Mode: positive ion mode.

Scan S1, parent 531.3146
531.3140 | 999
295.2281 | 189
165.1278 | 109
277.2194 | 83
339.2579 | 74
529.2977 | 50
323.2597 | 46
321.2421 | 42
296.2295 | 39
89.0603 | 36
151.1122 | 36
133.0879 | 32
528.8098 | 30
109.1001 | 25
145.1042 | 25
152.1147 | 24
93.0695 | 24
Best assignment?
Fragments with one fitting formula: 165.1278 C11H17O+, 93.0695 C7H9+. Retention time: 364 s.

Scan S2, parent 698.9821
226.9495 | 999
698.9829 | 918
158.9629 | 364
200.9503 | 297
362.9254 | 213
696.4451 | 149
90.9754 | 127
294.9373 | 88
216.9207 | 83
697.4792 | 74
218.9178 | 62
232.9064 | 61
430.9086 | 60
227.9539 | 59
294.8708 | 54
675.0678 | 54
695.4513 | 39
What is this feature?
Reads as inorganic or metal-containing ion. Estimated probability 0.80. Retention time: 596 s.

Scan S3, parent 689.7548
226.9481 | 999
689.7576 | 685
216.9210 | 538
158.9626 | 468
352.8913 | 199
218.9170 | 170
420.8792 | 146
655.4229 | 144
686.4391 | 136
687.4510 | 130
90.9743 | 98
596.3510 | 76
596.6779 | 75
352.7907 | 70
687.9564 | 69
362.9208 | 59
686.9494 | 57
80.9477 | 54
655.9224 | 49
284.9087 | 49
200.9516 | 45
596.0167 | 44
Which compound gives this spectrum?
Reads as inorganic or metal-containing ion. Estimated probability 0.80. Retention time: 607 s.

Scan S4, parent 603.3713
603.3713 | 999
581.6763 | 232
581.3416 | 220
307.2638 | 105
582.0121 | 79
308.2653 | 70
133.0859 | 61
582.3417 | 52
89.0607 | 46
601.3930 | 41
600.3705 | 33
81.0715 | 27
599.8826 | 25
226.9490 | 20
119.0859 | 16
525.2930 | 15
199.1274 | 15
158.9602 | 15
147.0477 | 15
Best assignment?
Fragments with one fitting formula: 133.0859 C6H13O3+, 119.0859 C9H11+. Often a marker: 133.0859 (polyethylene glycol unit); isomers are possible. Retention time: 446 s.

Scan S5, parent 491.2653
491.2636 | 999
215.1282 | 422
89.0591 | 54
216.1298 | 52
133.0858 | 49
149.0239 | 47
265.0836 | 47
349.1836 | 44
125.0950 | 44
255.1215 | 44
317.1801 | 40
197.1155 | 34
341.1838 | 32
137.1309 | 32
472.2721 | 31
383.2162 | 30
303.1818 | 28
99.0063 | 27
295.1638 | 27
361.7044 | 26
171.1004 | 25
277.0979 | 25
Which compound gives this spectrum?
Fragments with one fitting formula: 133.0858 C6H13O3+, 89.0591 C4H9O2+. Retention time: 285 s.

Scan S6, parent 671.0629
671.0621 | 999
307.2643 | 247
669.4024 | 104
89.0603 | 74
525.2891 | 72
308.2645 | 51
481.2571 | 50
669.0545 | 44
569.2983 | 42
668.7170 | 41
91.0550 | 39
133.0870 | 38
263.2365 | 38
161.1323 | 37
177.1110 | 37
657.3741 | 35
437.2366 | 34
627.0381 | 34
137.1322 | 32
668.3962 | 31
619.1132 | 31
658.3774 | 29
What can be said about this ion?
Fragments with one fitting formula: 161.1323 C12H17+, 137.1322 C10H17+. Retention time: 380 s.

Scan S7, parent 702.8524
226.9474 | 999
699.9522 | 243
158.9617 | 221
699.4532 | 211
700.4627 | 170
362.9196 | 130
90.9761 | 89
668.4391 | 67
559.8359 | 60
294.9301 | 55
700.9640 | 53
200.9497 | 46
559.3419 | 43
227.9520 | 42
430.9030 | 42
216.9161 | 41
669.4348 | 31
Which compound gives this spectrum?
Likely salt cluster ion: C7H14O21P2Na9+. Estimated probability 0.82. Retention time: 630 s.

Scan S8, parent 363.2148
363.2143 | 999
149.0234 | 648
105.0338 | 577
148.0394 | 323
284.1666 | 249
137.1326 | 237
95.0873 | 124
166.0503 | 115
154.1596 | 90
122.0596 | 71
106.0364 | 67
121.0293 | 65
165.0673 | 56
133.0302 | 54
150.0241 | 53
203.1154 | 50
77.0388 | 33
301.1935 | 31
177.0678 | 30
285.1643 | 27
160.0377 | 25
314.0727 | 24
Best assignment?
Fragments with one fitting formula: 137.1326 C10H17+, 122.0596 C7H8NO+, 77.0388 C6H5+. Retention time: 360 s.

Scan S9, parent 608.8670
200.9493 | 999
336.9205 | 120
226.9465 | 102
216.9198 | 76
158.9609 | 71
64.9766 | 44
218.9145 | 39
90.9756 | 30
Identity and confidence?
Reads as inorganic or metal-containing ion. Estimated probability 0.80. Retention time: 636 s.

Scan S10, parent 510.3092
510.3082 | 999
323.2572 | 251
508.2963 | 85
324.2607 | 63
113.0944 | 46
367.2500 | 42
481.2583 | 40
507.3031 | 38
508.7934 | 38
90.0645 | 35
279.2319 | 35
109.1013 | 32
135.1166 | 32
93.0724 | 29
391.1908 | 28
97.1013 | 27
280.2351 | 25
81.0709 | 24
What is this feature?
Fragments with one fitting formula: 135.1166 C10H15+, 109.1013 C8H13+, 97.1013 C7H13+. Retention time: 347 s.

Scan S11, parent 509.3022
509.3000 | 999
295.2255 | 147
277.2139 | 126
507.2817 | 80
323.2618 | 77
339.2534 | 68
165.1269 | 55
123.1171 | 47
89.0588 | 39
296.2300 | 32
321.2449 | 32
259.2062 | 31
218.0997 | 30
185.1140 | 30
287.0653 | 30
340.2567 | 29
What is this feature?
Fragments with one fitting formula: 165.1269 C11H17O+, 123.1171 C9H15+. Retention time: 363 s.

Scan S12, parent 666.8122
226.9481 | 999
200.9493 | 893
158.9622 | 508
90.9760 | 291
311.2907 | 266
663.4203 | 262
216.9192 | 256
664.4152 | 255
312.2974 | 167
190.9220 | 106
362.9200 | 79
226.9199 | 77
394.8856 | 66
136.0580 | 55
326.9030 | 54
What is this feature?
Reads as inorganic or metal-containing ion. Estimated probability 0.80. Retention time: 644 s.

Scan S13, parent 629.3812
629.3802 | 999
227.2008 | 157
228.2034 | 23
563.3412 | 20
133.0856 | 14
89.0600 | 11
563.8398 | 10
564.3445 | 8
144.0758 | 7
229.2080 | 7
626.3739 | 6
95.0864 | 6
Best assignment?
Fragments with one fitting formula: 133.0856 C6H13O3+, 89.0600 C4H9O2+. Retention time: 411 s.

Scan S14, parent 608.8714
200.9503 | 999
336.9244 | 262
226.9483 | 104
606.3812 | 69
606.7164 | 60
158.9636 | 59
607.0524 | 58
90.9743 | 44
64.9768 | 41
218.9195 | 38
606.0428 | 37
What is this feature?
Reads as inorganic or metal-containing ion. Estimated probability 0.80. Retention time: 594 s.

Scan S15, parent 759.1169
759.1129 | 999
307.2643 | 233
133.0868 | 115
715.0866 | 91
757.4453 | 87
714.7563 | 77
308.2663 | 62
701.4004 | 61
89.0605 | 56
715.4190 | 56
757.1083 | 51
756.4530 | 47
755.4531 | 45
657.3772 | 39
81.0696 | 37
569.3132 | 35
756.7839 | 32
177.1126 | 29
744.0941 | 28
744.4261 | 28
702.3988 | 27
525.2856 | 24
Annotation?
Fragments with one fitting formula: 81.0696 C6H9+. Retention time: 385 s.

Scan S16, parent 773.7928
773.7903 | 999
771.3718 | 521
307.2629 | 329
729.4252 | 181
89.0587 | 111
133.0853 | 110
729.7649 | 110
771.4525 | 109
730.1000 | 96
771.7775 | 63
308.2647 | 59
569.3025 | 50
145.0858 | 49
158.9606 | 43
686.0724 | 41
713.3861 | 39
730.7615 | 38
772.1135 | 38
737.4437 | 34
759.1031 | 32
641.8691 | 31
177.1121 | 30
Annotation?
Fragments with one fitting formula: 145.0858 C7H13O3+, 133.0853 C6H13O3+. Often a marker: 133.0853 (polyethylene glycol unit); isomers are possible. Retention time: 385 s.

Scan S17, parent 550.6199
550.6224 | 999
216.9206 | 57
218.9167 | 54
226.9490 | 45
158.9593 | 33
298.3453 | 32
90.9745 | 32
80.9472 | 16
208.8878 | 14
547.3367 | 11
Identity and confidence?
Reads as inorganic or metal-containing ion. Estimated probability 0.80. Retention time: 642 s.

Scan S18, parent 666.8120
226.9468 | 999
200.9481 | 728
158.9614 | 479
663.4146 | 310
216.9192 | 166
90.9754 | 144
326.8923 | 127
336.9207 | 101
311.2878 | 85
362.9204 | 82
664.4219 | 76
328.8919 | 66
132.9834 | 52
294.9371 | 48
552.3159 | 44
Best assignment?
Reads as inorganic or metal-containing ion. Estimated probability 0.80. Retention time: 620 s.

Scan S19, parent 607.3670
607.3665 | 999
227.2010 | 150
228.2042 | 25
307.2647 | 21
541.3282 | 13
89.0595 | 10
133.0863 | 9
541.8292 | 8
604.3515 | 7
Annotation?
Fragments with one fitting formula: 133.0863 C6H13O3+, 89.0595 C4H9O2+. Retention time: 411 s.

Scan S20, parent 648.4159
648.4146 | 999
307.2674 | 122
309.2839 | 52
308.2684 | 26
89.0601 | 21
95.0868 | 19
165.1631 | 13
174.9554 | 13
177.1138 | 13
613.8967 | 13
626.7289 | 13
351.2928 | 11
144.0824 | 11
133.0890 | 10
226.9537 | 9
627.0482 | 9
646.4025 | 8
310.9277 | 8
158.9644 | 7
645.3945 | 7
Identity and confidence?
Fragments with one fitting formula: 165.1631 C12H21+, 89.0601 C4H9O2+. Often a marker: 89.0601 (polyethylene glycol unit); isomers are possible. Retention time: 487 s.

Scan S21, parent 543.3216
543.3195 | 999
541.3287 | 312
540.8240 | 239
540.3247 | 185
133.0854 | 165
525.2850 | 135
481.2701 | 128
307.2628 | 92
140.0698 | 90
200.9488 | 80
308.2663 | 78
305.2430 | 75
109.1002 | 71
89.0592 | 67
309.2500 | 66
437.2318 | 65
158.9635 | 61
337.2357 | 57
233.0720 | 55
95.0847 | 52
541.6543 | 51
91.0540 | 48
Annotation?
Fragments with one fitting formula: 133.0854 C6H13O3+, 91.0540 C7H7+, 89.0592 C4H9O2+. Often a marker: 133.0854 (polyethylene glycol unit), 91.0540 (benzyl or tropylium), 89.0592 (polyethylene glycol unit); isomers are possible. Retention time: 389 s.

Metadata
Source given for the study: Marine Sediment
Instrument: impact
Study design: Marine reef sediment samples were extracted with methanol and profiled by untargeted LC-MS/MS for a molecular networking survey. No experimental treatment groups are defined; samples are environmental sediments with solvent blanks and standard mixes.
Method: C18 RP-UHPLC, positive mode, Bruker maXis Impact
Extract: 50% methanol
Material: marine reef sediment
Study: SEED Sediment Samples Dec 2018
Accession: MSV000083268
